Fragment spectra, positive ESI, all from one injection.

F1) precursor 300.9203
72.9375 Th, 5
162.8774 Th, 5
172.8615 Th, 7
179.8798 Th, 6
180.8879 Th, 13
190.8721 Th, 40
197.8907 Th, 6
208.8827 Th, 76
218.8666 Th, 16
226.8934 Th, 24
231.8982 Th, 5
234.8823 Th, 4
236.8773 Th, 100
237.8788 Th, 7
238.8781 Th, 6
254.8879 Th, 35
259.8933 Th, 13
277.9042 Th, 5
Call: Reads as inorganic or metal-containing ion. Confidence 0.80. RT 142 s.

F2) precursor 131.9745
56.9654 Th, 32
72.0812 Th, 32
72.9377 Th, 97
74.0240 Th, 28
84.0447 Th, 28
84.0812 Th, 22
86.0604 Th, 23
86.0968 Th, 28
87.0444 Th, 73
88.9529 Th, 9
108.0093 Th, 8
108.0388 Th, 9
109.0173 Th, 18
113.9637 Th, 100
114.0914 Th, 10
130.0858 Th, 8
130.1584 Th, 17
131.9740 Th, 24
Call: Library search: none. No confident formula. Mass differences fit H2O to 113.9637. RT 141 s.

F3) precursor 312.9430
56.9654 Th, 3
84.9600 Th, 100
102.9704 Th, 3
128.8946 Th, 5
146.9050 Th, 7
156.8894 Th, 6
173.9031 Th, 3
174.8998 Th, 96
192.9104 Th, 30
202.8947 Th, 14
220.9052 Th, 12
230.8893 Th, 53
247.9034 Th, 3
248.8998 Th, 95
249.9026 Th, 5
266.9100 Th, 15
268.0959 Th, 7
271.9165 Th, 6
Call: Reads as inorganic or metal-containing ion. Confidence 0.80. RT 141 s.

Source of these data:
Instrument: Q Exactive Plus
Preparation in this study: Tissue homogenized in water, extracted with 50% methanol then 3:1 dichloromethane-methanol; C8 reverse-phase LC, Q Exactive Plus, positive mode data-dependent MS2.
This injection: method: C8 reverse phase, positive mode ddMS2, Q Exactive Plus; run type: standard
Study: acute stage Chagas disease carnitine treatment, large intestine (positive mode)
